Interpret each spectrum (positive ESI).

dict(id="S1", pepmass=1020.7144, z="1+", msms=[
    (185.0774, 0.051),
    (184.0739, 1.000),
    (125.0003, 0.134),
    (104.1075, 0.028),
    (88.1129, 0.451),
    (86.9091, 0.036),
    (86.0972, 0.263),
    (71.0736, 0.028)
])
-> Fragments with one fitting formula: 88.1129 C5H14N+, 86.0972 C5H12N+. tR 6.5 min.

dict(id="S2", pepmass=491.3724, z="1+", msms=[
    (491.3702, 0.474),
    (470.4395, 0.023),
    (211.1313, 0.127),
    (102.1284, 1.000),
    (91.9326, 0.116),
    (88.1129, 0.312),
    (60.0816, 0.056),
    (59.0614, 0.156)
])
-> Fragments with one fitting formula: 102.1284 C6H16N+, 88.1129 C5H14N+, 60.0816 C3H10N+, 59.0614 C2H7N2+. tR 6.5 min.

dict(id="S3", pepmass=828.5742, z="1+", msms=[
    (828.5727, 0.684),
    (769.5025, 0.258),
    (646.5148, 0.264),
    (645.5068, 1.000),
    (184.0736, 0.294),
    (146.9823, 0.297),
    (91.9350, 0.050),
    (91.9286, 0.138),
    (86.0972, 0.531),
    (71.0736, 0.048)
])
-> Mass differences fit C3H9N to 769.5025. Fragments: 769.5025 C40H75NaO10P+, 146.9823 C2H5NaO4P+, 86.0972 C5H12N+. A weak lead: PC 35:1;O2, C43H84NO10P, [M+Na]+. tR 6.6 min.

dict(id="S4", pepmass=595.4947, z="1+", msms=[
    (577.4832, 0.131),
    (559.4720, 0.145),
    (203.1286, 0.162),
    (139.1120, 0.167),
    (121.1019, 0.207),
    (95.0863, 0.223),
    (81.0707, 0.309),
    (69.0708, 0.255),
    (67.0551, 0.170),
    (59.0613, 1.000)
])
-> Best ion formula, uncertain: C36H67O6+. tR 6.6 min.

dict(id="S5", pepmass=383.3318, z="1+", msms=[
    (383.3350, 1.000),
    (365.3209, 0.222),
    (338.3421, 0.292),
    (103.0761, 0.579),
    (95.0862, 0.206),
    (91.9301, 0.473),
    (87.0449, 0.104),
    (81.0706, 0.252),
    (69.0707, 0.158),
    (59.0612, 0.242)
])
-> Mass differences fit H2O to 365.3209. Best ion formula, uncertain: C27H43O+. tR 6.6 min.

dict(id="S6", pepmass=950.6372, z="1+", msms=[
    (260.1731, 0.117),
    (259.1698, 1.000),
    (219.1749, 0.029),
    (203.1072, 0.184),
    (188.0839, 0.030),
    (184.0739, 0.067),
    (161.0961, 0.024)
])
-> Best ion formula, uncertain: C56H88NO11+. tR 6.6 min.

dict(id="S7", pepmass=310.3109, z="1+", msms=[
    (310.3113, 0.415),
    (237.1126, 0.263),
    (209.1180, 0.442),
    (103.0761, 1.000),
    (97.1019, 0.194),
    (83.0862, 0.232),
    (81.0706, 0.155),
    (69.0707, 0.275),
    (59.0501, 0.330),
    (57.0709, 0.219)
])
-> Fragment formulas: 69.0707 C5H9+, 59.0501 C3H7O+. Best ion formula, uncertain: C20H40NO+. tR 6.5 min.

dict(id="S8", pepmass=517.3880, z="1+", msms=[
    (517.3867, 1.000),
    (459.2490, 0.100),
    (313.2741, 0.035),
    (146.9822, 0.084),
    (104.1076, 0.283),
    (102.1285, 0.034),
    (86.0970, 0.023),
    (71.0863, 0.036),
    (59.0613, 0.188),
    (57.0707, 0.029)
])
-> Fragments with one fitting formula: 104.1076 C5H14NO+, 102.1285 C6H16N+, 86.0970 C5H12N+, 71.0863 C5H11+, 59.0613 C2H7N2+, 57.0707 C4H9+. Possible markers: 104.1076 (choline). tR 6.6 min.

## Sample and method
Source: Homo sapiens
Mass spectrometer: Q-Exactive
Preparation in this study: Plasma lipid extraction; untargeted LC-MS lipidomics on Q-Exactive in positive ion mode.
Material: plasma
Clinical group: early-stage lung cancer
Method: positive mode LC-MS, Q-Exactive
Dataset: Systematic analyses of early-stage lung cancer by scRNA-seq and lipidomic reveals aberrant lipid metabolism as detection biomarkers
